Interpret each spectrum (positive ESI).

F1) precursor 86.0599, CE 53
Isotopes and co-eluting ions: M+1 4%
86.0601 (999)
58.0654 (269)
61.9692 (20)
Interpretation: Ion formula C4H8NO+; adduct and structure open. A better scan would help confirm this. Observed at 1.2 min.
Possible structures (probability): 11% 1,3-dimethylaziridin-2-one, CC1C(=O)N1C as [M+H]+; 6% 3-ethylaziridin-2-one, CCC1NC1=O as [M+H]+; 5% 1,1-dimethylaziridin-1-ium-2-one, C[N+]1(C)CC1=O as [M]+; 78% something else
Assigned peaks: m/z 58.0654 C3H8N+ (CO lost); m/z 86.0601 precursor

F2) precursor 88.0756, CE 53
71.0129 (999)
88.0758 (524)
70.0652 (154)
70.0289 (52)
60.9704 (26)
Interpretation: Tentative composition C4H10NO+. A better scan would help confirm this. Some main peaks are unassigned, so the spectrum may be mixed. The spectrum may be mixed. Observed at 1.2 min.

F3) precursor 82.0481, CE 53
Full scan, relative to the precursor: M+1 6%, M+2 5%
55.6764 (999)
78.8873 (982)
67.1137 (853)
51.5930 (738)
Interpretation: Ion formula C4H5N2+; adduct and structure open. The selected precursor is its M+1 isotope peak. Observed at 1.2 min.

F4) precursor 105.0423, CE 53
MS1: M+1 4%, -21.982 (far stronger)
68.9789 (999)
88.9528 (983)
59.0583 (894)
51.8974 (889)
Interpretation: Ion formula C4H6N2Na+; adduct and structure open. This ion alone may not settle the call. Some main peaks are unassigned, so the spectrum may be mixed. Observed at 1.2 min.

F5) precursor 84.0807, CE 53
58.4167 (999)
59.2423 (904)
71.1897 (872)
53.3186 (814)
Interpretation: Ion formula C5H10N+; adduct and structure open. A better scan would help confirm this. Some main peaks are unassigned, so the spectrum may be mixed. The spectrum may be mixed. Observed at 1.3 min.

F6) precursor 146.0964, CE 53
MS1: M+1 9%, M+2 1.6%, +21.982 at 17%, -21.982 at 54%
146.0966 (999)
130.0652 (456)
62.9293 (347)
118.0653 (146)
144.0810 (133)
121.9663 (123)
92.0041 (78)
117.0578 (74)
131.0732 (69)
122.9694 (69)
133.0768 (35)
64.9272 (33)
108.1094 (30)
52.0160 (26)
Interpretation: Tentative composition C10H12N+. A better scan would help confirm this. Observed at 1.3 min.

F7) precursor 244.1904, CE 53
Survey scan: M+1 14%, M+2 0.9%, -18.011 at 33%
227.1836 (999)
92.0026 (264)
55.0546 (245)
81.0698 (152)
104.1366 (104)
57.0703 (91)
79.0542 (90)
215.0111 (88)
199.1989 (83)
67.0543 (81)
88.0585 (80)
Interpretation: Ion formula C13H26NO3+; adduct and structure open. A better scan would help confirm this. Some main peaks are unassigned, so the spectrum may be mixed. Observed at 1.3 min.

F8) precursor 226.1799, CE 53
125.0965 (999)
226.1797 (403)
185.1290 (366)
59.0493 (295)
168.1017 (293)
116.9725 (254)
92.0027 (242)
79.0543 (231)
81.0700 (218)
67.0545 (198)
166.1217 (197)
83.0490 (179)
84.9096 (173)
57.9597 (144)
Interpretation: Tentative composition C13H24NO2+. The spectrum may be mixed. Observed at 1.3 min.
Assigned peaks: m/z 59.0493 C3H7O+; m/z 67.0545 C5H7+; m/z 79.0543 C6H7+; m/z 81.0700 C6H9+; m/z 83.0490 C5H7O+; m/z 125.0965 C8H13O+; m/z 168.1017 C9H14NO2+ (C4H10 lost); m/z 226.1797 precursor

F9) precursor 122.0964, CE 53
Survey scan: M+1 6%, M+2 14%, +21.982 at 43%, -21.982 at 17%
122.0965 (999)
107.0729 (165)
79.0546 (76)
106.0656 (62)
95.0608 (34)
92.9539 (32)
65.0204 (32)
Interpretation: Ion C8H12N+, likely [M+H]+ of C8H11N; structure open. Class: Pyridines and derivatives. Observed at 1.3 min.
Possible structures for C8H11N [M+H]+ (probability): 17% 2,4,6-Trimethylpyridine, Cc1cc(C)nc(C)c1; 3% 2,3,6-trimethylpyridine, Cc1ccc(C)c(C)n1; 80% something else
Assigned peaks: m/z 79.0546 C6H7+ (C2H5N lost); m/z 106.0656 C7H8N+ (CH4 lost); m/z 107.0729 C7H9N+•; m/z 122.0965 precursor

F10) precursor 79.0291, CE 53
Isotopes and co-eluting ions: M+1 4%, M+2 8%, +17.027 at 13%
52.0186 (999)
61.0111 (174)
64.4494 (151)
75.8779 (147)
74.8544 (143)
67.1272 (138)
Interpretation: Ion C4H3N2+, likely [M+H]+ of C4H2N2; structure open. Observed at 1.3 min.
Possible structures for C4H2N2 [M+H]+ (probability): 9% fumaronitrile, N#CC=CC#N; 3% 2,6-diazabicyclo[2.2.0]hexa-1(6),2,4-triene, c1nc2ncc1-2; 88% something else
Assigned peaks: m/z 52.0186 C3H2N+ (HCN lost)

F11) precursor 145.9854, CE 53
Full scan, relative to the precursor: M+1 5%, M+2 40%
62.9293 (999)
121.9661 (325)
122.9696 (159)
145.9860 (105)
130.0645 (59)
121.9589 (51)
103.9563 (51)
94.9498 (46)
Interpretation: Reads as inorganic or metal-containing ion. Observed at 1.4 min.

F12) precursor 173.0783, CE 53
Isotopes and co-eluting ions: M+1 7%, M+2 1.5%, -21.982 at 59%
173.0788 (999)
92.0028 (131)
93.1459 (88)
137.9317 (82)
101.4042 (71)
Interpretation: Ion formula C6H14NaO4+; adduct and structure open. This ion alone may not settle the call. Observed at 1.4 min.

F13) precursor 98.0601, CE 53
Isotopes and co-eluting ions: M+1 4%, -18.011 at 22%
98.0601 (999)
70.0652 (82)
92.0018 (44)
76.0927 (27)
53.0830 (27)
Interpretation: Tentative composition C5H8NO+. A better scan would help confirm this. Observed at 1.4 min.

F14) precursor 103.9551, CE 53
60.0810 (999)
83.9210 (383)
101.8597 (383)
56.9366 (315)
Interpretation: Reads as inorganic or metal-containing ion. Observed at 1.4 min.

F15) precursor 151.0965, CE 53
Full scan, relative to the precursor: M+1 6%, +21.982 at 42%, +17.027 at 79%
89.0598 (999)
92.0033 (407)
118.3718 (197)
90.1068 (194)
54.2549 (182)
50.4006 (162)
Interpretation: Ion C6H15O4+, likely [M+H]+ of C6H14O4; structure open. Some main peaks are unassigned, so the spectrum may be mixed. Observed at 1.5 min.

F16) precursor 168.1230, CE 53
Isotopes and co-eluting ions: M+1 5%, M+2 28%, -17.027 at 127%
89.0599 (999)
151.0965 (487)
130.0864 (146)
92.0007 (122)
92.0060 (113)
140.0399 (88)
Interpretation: [M+NH4]+ of C6H14O4, probably Triethylene glycol, OCCOCCOCCO. Class: Organooxygen compounds. Observed at 1.5 min.
Possible structures for C6H14O4 [M+NH4]+ (probability): 76% Triethylene glycol, OCCOCCOCCO; 24% something else
Assigned peaks: m/z 89.0599 C4H9O2+ from *CCOCCO; m/z 151.0965 C6H15O4+ (NH3 lost)

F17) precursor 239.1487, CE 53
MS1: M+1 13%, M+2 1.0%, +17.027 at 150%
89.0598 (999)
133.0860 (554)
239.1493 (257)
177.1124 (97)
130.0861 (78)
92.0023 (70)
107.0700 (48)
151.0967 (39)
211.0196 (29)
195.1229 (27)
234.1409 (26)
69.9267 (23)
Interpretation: [M+H]+ of C10H22O6, probably pentaethylene glycol, OCCOCCOCCOCCOCCO. Class: Organooxygen compounds. Observed at 1.5 min.
Possible structures for C10H22O6 [M+H]+ (probability): 89% pentaethylene glycol, OCCOCCOCCOCCOCCO; 11% something else
Assigned peaks: m/z 89.0598 C4H9O2+ from *CCOCCO; m/z 107.0700 C4H11O3+ from *OCCOCCO; m/z 133.0860 C6H13O3+ from *CCOCCOCCO; m/z 177.1124 C8H17O4+ from *CCOCCOCCOCCO; m/z 239.1493 precursor

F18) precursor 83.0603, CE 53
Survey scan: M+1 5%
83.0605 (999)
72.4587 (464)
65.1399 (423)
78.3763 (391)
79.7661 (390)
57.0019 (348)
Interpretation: Ion formula C4H7N2+; adduct and structure open. A better scan would help confirm this. Some main peaks are unassigned, so the spectrum may be mixed. Observed at 1.5 min.

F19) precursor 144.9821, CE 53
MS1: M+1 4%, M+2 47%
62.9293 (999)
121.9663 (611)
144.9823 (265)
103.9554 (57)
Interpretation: Reads as inorganic or metal-containing ion. Observed at 1.5 min.

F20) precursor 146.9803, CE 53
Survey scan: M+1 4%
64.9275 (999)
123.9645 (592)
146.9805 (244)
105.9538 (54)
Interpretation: Reads as inorganic or metal-containing ion. Observed at 1.5 min.

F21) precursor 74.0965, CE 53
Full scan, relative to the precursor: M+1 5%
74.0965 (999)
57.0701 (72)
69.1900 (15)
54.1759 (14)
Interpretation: Ion formula C4H12N+; adduct and structure open. A better scan would help confirm this. Observed at 1.5 min.
Assigned peaks: m/z 57.0701 C4H9+ (NH3 lost); m/z 74.0965 precursor

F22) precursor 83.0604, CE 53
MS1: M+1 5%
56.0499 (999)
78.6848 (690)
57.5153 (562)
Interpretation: Ion formula C4H7N2+; adduct and structure open. A better scan would help confirm this. Observed at 1.6 min.

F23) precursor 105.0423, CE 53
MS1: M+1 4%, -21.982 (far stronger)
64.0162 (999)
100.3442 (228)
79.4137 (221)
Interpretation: Ion formula C4H6N2Na+; adduct and structure open. This ion alone may not settle the call. Observed at 1.6 min.
Assigned peaks: m/z 64.0162 C2H3NNa+ (C2H3N lost)

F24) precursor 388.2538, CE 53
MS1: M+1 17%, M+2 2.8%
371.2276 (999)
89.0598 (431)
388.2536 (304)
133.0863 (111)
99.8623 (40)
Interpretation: [M+NH4]+ of C16H34O9; best candidate, uncertain: Octaethylene glycol, OCCOCCOCCOCCOCCOCCOCCOCCO. Class: Organooxygen compounds. Observed at 1.6 min.
Possible structures for C16H34O9 [M+NH4]+ (probability): 54% Octaethylene glycol, OCCOCCOCCOCCOCCOCCOCCOCCO; 46% something else
Assigned peaks: m/z 89.0598 C4H9O2+; m/z 133.0863 C6H13O3+; m/z 371.2276 C16H35O9+ (NH3 lost); m/z 388.2536 precursor

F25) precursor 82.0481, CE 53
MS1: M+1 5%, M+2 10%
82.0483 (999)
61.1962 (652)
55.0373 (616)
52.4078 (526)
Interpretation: Ion formula C4H5N2+; adduct and structure open. The selected precursor is its M+1 isotope peak. Observed at 1.6 min.

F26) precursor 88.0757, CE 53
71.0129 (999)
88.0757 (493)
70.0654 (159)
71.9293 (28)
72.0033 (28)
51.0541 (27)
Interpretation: Ion C4H10NO+, likely [M+H]+ of C4H9NO; structure open. Some main peaks are unassigned, so the spectrum may be mixed. The spectrum may be mixed. Observed at 1.6 min.

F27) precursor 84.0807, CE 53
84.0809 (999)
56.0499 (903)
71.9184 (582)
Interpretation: Ion formula C5H10N+; adduct and structure open. A better scan would help confirm this. The spectrum may be mixed. Observed at 1.6 min.
Possible structures for C5H9N [M+H]+ (probability): 9% Pentanenitrile, CCCCC#N; 4% 2-Methylbutyronitrile, CCC(C)C#N; 87% something else
Assigned peaks: m/z 56.0499 C3H6N+ (C2H4 lost); m/z 84.0809 precursor

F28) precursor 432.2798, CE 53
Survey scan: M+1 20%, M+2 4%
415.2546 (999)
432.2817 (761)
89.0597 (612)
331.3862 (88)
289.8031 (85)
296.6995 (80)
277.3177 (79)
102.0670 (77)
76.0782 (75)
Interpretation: [M+NH4]+ of C18H38O10, probably Nonaethylene glycol, OCCOCCOCCOCCOCCOCCOCCOCCOCCO. A better scan would help confirm this. Observed at 1.6 min.
Possible structures for C18H38O10 [M+NH4]+ (probability): 81% Nonaethylene glycol, OCCOCCOCCOCCOCCOCCOCCOCCOCCO; 19% something else
Assigned peaks: m/z 89.0597 C4H9O2+ from *CCOCCO; m/z 415.2546 C18H39O10+ (NH3 lost); m/z 432.2817 precursor

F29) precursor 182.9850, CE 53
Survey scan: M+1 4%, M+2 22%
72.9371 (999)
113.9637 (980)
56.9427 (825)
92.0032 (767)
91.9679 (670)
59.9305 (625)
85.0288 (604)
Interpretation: Reads as inorganic or metal-containing ion. Observed at 1.6 min.

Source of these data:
Mass spectrometer: Thermo Q Exactive Orbitrap
Study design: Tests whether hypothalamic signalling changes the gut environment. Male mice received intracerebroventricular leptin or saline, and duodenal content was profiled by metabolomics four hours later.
Run type: blank
Project: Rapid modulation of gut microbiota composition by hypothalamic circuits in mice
